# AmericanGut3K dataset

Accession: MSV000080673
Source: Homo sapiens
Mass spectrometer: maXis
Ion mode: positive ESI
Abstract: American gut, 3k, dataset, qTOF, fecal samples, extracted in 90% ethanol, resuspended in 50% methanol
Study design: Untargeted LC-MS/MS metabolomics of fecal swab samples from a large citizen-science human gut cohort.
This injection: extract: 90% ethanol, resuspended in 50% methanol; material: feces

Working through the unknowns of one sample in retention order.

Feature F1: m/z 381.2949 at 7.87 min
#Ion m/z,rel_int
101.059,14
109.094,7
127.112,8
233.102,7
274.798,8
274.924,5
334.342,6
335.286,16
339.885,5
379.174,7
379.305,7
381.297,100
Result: Best ion formula, uncertain: C21H42NaO4+. A better scan would help confirm this.

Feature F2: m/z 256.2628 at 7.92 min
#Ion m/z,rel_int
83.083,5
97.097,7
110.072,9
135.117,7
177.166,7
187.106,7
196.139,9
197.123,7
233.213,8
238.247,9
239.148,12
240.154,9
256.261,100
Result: Best ion formula, uncertain: C16H34NO+. A better scan would help confirm this.

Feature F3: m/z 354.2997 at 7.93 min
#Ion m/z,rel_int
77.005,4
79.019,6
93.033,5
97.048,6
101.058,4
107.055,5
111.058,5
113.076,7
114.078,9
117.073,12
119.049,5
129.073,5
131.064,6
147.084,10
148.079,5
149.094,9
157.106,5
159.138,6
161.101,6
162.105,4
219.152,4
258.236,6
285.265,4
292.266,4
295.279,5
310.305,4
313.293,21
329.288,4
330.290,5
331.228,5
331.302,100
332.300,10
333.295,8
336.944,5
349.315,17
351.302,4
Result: Best ion formula, uncertain: C21H40NO3+. A better scan would help confirm this. Some main peaks are unassigned, so the spectrum may be mixed.

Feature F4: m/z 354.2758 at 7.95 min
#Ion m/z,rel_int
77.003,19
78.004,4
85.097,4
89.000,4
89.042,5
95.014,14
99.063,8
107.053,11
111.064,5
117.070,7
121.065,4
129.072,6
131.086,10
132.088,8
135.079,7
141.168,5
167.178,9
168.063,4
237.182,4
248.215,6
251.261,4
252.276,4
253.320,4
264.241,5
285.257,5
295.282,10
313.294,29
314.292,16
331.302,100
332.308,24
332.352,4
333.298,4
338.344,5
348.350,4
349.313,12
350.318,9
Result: Low-mass fragments fit 131.086 C10H11+, 117.070 C9H9+.

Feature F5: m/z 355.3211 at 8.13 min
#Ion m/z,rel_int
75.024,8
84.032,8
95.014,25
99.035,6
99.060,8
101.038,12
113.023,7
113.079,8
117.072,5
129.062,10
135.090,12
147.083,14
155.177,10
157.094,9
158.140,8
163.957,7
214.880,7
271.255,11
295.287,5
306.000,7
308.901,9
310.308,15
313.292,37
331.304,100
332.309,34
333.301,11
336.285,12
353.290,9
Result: Ion formula C22H43O3+; adduct and structure open. A better scan would help confirm this. Some main peaks are unassigned, so the spectrum may be mixed.

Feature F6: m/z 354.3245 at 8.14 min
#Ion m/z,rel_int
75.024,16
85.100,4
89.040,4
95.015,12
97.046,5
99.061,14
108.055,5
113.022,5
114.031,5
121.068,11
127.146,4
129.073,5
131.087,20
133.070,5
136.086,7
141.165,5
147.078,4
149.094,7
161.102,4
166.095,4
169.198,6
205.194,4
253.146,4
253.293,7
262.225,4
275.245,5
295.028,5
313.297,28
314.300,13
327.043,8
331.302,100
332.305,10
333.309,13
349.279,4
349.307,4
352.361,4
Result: Low-mass fragments fit 136.086 C7H10N3+, 108.055 C5H6N3+.

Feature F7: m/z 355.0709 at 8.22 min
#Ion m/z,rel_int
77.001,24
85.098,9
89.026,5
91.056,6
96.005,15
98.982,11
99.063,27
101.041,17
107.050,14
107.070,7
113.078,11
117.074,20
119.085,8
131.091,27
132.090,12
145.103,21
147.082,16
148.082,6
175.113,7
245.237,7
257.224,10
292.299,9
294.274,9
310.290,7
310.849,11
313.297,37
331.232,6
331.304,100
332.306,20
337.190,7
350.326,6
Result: Low-mass fragments fit 119.085 C9H11+, 107.070 C4H11O3+, 107.050 C7H7O+.

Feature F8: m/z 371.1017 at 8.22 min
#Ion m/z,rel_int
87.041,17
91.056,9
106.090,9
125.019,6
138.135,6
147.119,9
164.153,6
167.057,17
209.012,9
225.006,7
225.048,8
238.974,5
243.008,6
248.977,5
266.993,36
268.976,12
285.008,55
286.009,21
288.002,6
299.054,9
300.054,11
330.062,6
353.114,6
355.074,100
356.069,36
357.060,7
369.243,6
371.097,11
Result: Reads as siloxane background ion.

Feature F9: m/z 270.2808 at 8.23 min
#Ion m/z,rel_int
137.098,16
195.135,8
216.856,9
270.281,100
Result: Best ion formula, uncertain: C17H36NO+. A better scan would help confirm this.

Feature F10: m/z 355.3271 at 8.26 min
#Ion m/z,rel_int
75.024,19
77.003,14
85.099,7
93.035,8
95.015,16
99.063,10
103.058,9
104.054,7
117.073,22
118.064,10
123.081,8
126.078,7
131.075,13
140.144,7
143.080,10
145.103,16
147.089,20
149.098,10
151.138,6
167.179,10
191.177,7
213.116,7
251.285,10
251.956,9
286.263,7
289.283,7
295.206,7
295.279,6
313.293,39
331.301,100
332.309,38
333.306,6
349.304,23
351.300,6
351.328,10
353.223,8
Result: Low-mass fragments fit 140.144 C9H18N+, 123.081 C8H11O+.

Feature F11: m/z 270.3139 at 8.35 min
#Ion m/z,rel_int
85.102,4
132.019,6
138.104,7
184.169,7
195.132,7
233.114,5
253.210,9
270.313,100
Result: Best ion formula, uncertain: C18H40N+. A better scan would help confirm this.

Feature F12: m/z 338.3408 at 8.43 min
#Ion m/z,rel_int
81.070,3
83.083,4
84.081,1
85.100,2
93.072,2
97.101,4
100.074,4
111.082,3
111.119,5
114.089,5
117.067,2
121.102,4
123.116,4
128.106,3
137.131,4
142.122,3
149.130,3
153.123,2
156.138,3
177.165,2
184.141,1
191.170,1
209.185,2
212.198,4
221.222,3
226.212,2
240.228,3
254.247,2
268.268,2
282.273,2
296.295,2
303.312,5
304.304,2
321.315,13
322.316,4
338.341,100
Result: Tentatively the lipid FA 22:1 amide (C22H43NO, [M+H]+).

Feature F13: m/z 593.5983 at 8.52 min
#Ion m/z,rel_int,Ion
81.033,7,C5H5O+
87.045,11,
100.953,5,
104.050,5,C7H6N+
117.094,5,
125.960,4,
138.014,5,
150.051,5,
157.123,4,C9H17O2+
175.131,10,
190.900,8,
215.159,7,
233.174,7,
234.962,6,
282.151,8,
295.068,6,
309.327,21,C20H41N2+
310.310,100,C20H40NO+
311.320,31,
313.333,4,
327.343,19,
328.342,4,
339.969,6,
351.878,4,
357.071,7,
385.745,5,
433.302,5,
437.114,7,
535.243,6,
566.468,5,
572.402,6,
588.395,7,
591.080,9,
591.371,4,
591.711,6,
593.600,42,C38H77N2O2+ (precursor)
Result: Likely formula C38H76N2O2 ([M+H]+, ion C38H77N2O2+). Likely class: Fatty Acyls.
Ranked candidates for C38H76N2O2 [M+H]+: CCCCCCCCCCCCCCCCCC(=O)NCCNC(=O)CCCCCCCCCCCCCCCCC, p=48% | CC(C)CCCCCCCCCCCCCCC(=O)NCCNC(=O)CCCCCCCCCCCCCCC(C)C, p=10% | not listed, p=42%

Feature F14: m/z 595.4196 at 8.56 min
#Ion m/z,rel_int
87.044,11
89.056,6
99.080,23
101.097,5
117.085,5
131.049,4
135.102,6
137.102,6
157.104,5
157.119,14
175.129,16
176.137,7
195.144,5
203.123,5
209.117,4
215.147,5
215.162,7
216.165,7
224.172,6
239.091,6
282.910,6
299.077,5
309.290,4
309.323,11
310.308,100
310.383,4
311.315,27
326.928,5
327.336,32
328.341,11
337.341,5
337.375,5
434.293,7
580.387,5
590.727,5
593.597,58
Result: Low-mass fragments fit 135.102 C6H15O3+, 87.044 C4H7O2+.

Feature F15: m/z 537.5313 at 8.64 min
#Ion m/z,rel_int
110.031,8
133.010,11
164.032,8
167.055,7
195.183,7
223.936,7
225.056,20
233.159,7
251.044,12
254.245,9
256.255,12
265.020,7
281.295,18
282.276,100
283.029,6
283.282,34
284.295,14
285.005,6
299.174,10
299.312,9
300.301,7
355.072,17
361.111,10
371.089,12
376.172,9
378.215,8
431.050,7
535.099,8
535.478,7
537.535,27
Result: Best ion formula, uncertain: C34H69N2O2+. A better scan would help confirm this. Some main peaks are unassigned, so the spectrum may be mixed.

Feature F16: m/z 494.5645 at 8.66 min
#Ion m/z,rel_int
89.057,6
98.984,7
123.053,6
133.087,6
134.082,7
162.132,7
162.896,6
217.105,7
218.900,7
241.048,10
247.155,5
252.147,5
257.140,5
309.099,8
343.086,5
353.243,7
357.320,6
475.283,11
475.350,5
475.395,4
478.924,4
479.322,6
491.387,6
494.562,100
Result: Best ion formula, uncertain: C34H72N+. A better scan would help confirm this.
